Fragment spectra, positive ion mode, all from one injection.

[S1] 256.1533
strong (>30%): 211.096 [C11H15O4+ (loss of C2H7N)]
medium (5-30%): 81.070 [C6H9+ (loss of C7H13NO4)] 85.065 [C5H9O+ (loss of C8H13NO3)] 102.091 123.116 [C9H15+ (loss of C4H7NO4)] 151.075 [C9H11O2+ (loss of C4H11NO2)] 179.070 [C10H11O3+ (loss of C3H11NO)] 193.138 201.163 212.100
Assignment: C13H22NO4+; most likely C13H18O4 as [M+NH4]+. No structure assigned. This scan alone may not settle the call. RT = 3.0 min

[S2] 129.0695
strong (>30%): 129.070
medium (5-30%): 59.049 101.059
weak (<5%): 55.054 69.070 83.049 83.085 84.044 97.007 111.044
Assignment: Tentative composition C10H9+. RT = 3.0 min

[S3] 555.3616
strong (>30%): 58.065 [C3H8N+] 84.081 [C5H10N+] 123.117 [C9H15+] 140.143 [C9H18N+] 166.159 [C11H20N+] 216.123 [C10H18NO4+] 298.201 [C16H28NO4+] 555.362 [precursor]
medium (5-30%): 159.065 [C7H11O4+] 423.320 [C24H43N2O4+ (loss of C5H8O4)]
Assignment: C29H51N2O8+; most likely C29H50N2O8 as [M+H]+. No structure assigned. RT = 3.0 min

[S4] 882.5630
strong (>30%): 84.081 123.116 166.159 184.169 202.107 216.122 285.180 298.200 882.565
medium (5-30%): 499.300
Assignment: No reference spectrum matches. No formula scored well. Low-mass fragments fit 166.159 C11H20N+, 123.116 C9H15+, 84.081 C5H10N+. Commonly read as 84.081 (lysine or pipecolate immonium), though other structures fit. RT = 3.0 min

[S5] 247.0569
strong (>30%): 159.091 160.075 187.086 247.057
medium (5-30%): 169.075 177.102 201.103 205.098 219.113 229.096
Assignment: Composition C11H12NaO5+; not identified further. This ion alone may not settle the call. RT = 3.0 min

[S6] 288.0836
strong (>30%): 247.057 [C11H12NaO5+ (loss of C2H3N)]
medium (5-30%): 113.059 [C6H9O2+ (loss of C7H6NNaO3)] 151.072 [C7H12NaO2+ (loss of C6H3NO3)] 165.088 195.098 248.060 288.084 [precursor]
weak (<5%): 181.085 [C10H13O3+ (loss of C3H2NNaO2)] 265.068 271.060
Assignment: C13H15NNaO5+; most likely C13H15NO5 as [M+Na]+. No structure assigned. This scan alone may not settle the call. RT = 3.1 min.
Possible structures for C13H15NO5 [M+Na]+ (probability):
- CC(=O)NC(C(=O)O)C(OC(C)=O)c1ccccc1 (in silico) 0.10
- something else 0.90

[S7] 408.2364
strong (>30%): 165.054 [C9H9O3+] 251.091 [C13H15O5+ (loss of C9H19NO)] 268.117 [C13H18NO5+ (loss of C9H16O)] 308.148 [C16H22NO5+ (loss of C6H12O)] 408.237 [precursor]
medium (5-30%): 85.065 [C5H9O+] 103.039 [C4H7O3+] 225.075 [C11H13O5+ (loss of C11H21NO)] 309.152 322.012
Assignment: Tentative composition C22H34NO6+. RT = 3.1 min

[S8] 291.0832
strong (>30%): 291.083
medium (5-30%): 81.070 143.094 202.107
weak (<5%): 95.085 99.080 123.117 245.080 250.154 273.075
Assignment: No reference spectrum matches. No formula scored well. Low-mass fragments fit 123.117 C9H15+, 99.080 C6H11O+, 95.085 C7H11+, 81.070 C6H9+. RT = 3.1 min

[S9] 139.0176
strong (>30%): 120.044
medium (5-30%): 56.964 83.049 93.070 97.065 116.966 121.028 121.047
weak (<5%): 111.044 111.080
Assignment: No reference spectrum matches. No formula scored well. RT = 3.2 min

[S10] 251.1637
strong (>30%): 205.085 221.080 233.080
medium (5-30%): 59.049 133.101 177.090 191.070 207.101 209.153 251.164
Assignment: Composition C15H23O3+; not identified further. This scan alone may not settle the call. Much of the strong signal is not assigned to this ion. RT = 3.2 min

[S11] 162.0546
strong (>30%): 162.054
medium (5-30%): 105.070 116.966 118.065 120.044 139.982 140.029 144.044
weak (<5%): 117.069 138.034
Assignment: C9H8NO2+; most likely C9H7NO2 as [M+H]+. No structure assigned. RT = 3.2 min

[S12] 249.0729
strong (>30%): 205.083 [C10H14NaO3+ (loss of CO2)] 249.073 [precursor]
medium (5-30%): 81.070 [C6H9+ (loss of C5H5NaO5)] 83.049 [C5H7O+ (loss of C6H7NaO4)] 139.039 [C7H7O3+ (loss of C4H7NaO2)] 161.096 189.090 203.106 207.065 [C11H11O4+ (loss of H3NaO)] 231.100
Assignment: Tentative composition C11H14NaO5+. RT = 3.2 min

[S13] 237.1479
strong (>30%): 81.070 [C6H9+ (loss of C8H12O3)] 95.085 [C7H11+ (loss of C7H10O3)] 131.085 [C10H11+ (loss of C4H10O3)] 159.116 [C12H15+ (loss of C2H6O3)] 173.132 [C13H17+ (loss of CH2O2 + H2O)] 191.070 207.065 219.065 219.137 [C14H19O2+ (loss of H2O)] 237.148 [precursor]
Assignment: Composition C14H21O3+; not identified further. RT = 3.2 min

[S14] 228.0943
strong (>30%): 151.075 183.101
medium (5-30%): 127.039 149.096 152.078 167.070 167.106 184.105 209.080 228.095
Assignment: C11H15O5+; most likely C11H14O5 as [M+H]+. No structure assigned. The selected precursor is its M+1 isotope peak. RT = 3.2 min

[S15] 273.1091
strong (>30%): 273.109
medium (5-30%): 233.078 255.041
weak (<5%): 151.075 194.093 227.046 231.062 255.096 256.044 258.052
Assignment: Composition C14H18NaO4+; not identified further. This ion alone may not settle the call. RT = 3.2 min

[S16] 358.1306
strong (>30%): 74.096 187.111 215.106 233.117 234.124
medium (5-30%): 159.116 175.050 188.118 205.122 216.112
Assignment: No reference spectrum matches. Candidate ion formulas, none certain: C18H21N3O3P+ 0.11. Low-mass fragments fit 159.116 C12H15+, 74.096 C4H12N+. RT = 3.2 min

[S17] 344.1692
strong (>30%): 183.065 [C9H11O4+ (loss of C7H15NO3)] 244.154 [C12H22NO4+ (loss of C4H4O3)] 281.103 299.112 [C14H19O7+ (loss of C2H7N)]
medium (5-30%): 81.070 [C6H9+] 121.101 139.039 [C7H7O3+] 159.116 [C12H15+ (loss of C4H11NO7)] 181.086 [C10H13O3+ (loss of C6H13NO4)] 303.083
Assignment: Tentative composition C16H26NO7+. RT = 3.2 min

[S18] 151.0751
strong (>30%): 151.075 [precursor]
medium (5-30%): 81.070 [C6H9+ (loss of C3H2O2)] 91.054 [C7H7+ (loss of C2H4O2)] 93.070 [C7H9+ (loss of C2H2O2)] 95.085 [C7H11+ (loss of C2O2)] 105.070 [C8H9+ (loss of CH2O2)] 110.060 119.049 [C8H7O+ (loss of CH4O)] 123.080 [C8H11O+ (loss of CO)] 133.064 [C9H9O+ (loss of H2O)]
Assignment: Composition C9H11O2+; not identified further. RT = 3.2 min

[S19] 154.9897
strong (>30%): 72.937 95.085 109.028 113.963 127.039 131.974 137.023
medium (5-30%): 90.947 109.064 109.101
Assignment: Likely iron adduct ion: FeC4H7N2O+. RT = 3.3 min

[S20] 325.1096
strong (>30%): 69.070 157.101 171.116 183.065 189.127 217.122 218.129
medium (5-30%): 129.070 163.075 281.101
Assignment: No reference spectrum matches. No formula scored well. Low-mass fragments fit 171.116 C13H15+, 157.101 C12H13+, 129.070 C10H9+, 69.070 C5H9+. RT = 3.3 min

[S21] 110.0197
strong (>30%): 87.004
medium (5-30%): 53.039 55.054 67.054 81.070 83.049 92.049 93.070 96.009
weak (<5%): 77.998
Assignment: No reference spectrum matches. No formula scored well. RT = 3.3 min

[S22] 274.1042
strong (>30%): 233.078 [C11H14NaO4+ (loss of C2H3N)]
medium (5-30%): 234.081 274.107 [precursor]
weak (<5%): 81.070 99.080 251.088 255.041 257.039 257.079 258.051
Assignment: C13H17NNaO4+; most likely C13H17NO4 as [M+Na]+. No structure assigned. This scan alone may not settle the call. RT = 3.3 min

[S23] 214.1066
strong (>30%): 172.096 [C8H14NO3+ (loss of C2H2O)] 195.102 214.104 [precursor]
medium (5-30%): 57.070 [C4H9+ (loss of C6H7NO4)] 125.023 [C6H5O3+ (loss of C4H11NO)] 125.059 [C7H9O2+ (loss of C3H7NO2)] 153.054 [C8H9O3+ (loss of C2H7NO)] 154.057 155.059 156.080
Assignment: Tentative composition C10H16NO4+. RT = 3.3 min

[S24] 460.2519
strong (>30%): 102.091 [C5H12NO+]
medium (5-30%): 62.060 [C2H8NO+] 81.070 [C6H9+] 123.116 [C9H15+] 136.061 193.085 [C11H13O3+] 268.103 460.252 [precursor]
weak (<5%): 128.107 [C7H14NO+] 162.077
Assignment: Tentative composition C22H38NO9+. This scan alone may not settle the call. RT = 3.3 min.
Possible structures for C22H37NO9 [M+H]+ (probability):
- COC(=O)CCC(=O)OCCOC(=O)CCC(=O)OCCN1C(C)(C)CC(O)CC1(C)C (in silico) 0.10
- something else 0.90

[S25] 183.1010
strong (>30%): 183.101 [precursor]
medium (5-30%): 111.044 [C6H7O2+ (loss of C4H8O)] 113.963 123.044 [C7H7O2+ (loss of C3H8O)] 125.059 [C7H9O2+ (loss of C3H6O)] 131.974 139.075 [C8H11O2+ (loss of C2H4O)] 141.054 [C7H9O3+ (loss of C3H6)] 151.075 [C9H11O2+ (loss of CH4O)] 165.091 [C10H13O2+ (loss of H2O)]
Assignment: C10H15O3+; most likely C10H14O3 as [M+H]+. No structure assigned. RT = 3.3 min

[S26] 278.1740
strong (>30%): 278.174 [precursor]
medium (5-30%): 86.061 [C4H8NO+ (loss of C12H16O2)] 260.164 [C16H22NO2+ (loss of H2O)]
weak (<5%): 67.055 81.071 [C6H9+ (loss of C10H15NO3)] 95.085 [C7H11+ (loss of C9H13NO3)] 153.054 [C8H9O3+ (loss of C8H15N)] 217.085 218.153 [C14H20NO+ (loss of C2H4O2)] 261.076
Assignment: C16H24NO3+; most likely C16H23NO3 as [M+H]+. No structure assigned. RT = 3.3 min

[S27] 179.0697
strong (>30%): 119.049 [C8H7O+ (loss of C2H4O2)] 120.044 133.065 [C9H9O+ (loss of CH2O2)] 161.059 [C10H9O2+ (loss of H2O)] 179.070 [precursor]
medium (5-30%): 56.965 58.065 91.054 [C7H7+ (loss of C3H4O3)] 105.070 [C8H9+ (loss of C2H2O3)] 133.101
Assignment: C10H11O3+; most likely C10H10O3 as [M+H]+. No structure assigned. RT = 3.3 min

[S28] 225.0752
strong (>30%): 225.076 [precursor]
medium (5-30%): 109.065 [C7H9O+ (loss of C4H4O4)] 137.059 [C8H9O2+ (loss of C3H4O3)] 163.072 165.054 [C9H9O3+ (loss of C2H4O2)] 169.086 [C9H13O3+ (loss of C2O2)] 175.039 [C10H7O3+ (loss of CH6O2)] 179.070 [C10H11O3+ (loss of CH2O2)] 193.032 207.065 [C11H11O4+ (loss of H2O)]
Assignment: C11H13O5+; most likely C11H12O5 as [M+H]+. No structure assigned. RT = 3.4 min

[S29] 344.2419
strong (>30%): 102.091 [C5H12NO+] 303.083 344.242 [precursor]
medium (5-30%): 62.060 [C2H8NO+] 81.070 [C6H9+] 123.117 [C9H15+] 281.082
weak (<5%): 101.023 [C4H5O3+] 233.116 304.086
Assignment: C18H34NO5+; most likely C18H33NO5 as [M+H]+. No structure assigned. Class: Fatty Acyls. This scan alone may not settle the call. RT = 3.4 min.
Possible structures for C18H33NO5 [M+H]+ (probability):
- CC(C)OC(=O)CCC(=O)OCCN1C(C)(C)CC(O)CC1(C)C (in silico) 0.07
- COC(C)C(=O)CCC(=O)OCCN1C(C)(C)CC(O)CC1(C)C 0.05
- CCCOC(=O)CCC(=O)OCCN1C(C)(C)CC(O)CC1(C)C (in silico) 0.04
- something else 0.84

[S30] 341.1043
strong (>30%): 175.050 187.111 [C13H15O+ (loss of C3H6O5S)] 215.106 [C14H15O2+ (loss of C2H6O4S)]
medium (5-30%): 74.096 81.070 [C6H9+] 117.070 [C9H9+] 145.064 [C10H9O+ (loss of C6H12O5S)] 159.116 [C12H15+ (loss of C4H6O6S)] 188.118 205.122 [C13H17O2+ (loss of C3H4O4S)]
Assignment: Tentative composition C16H21O6S+. RT = 3.4 min

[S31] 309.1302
strong (>30%): 309.130 [precursor]
medium (5-30%): 81.070 [C6H9+] 95.085 [C7H11+] 99.080 [C6H11O+] 123.044 [C7H7O2+ (loss of C7H15NaO4)] 123.117 [C9H15+ (loss of C5H7NaO6)] 286.086
weak (<5%): 169.049 [C8H9O4+ (loss of C6H13NaO2)] 202.107 211.096 [C11H15O4+ (loss of C3H7NaO2)]
Assignment: C14H22NaO6+; most likely C14H22O6 as [M+Na]+. No structure assigned. This scan alone may not settle the call. RT = 3.4 min

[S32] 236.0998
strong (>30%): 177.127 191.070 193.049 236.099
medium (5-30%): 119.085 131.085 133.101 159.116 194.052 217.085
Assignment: Tentative composition C13H15O4+. The selected precursor is its M+1 isotope peak. RT = 3.4 min

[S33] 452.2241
strong (>30%): 84.081 [C5H10N+] 166.159 [C11H20N+] 298.200 [C16H28NO4+ (loss of C5H7NaO4)]
medium (5-30%): 123.116 [C9H15+] 299.204 452.224 [precursor]
weak (<5%): 110.096 [C7H12N+] 167.162 242.138 320.183
Assignment: [M+Na]+ of C21H35NO8; best candidate, uncertain: COC(=O)CCC(=O)OCCN1C(C)(C)CC(OC(=O)CCC(=O)OC)CC1(C)C. RT = 3.4 min.
Possible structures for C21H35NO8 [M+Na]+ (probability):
- COC(=O)CCC(=O)OCCN1C(C)(C)CC(OC(=O)CCC(=O)OC)CC1(C)C 0.52
- something else 0.48

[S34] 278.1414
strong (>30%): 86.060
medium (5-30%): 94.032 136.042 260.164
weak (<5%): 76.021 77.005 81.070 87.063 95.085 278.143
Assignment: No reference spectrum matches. Candidate ion formulas, none certain: C12H24NO4S+ 0.57. The first would be C12H23NO4S as [M+H]+. Assuming C12H24NO4S+: assigned ions: 136.042 C4H10NO2S+, 94.032 C2H8NOS+, 86.060 C4H8NO+, 76.021 C2H6NS+. RT = 3.4 min

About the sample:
Species: Alternaria
Instrument: Q Exactive
Study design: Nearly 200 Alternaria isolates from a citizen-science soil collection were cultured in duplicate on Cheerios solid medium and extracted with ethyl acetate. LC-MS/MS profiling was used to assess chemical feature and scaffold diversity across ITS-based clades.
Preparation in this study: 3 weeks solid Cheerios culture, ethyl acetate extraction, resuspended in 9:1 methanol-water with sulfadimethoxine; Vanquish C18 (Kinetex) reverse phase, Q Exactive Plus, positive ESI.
Material: fungal culture extract
Time: 3 weeks
Extract: ethyl acetate
Method: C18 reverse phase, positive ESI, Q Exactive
Dataset: Chemical and Genetic Fungal Diversity
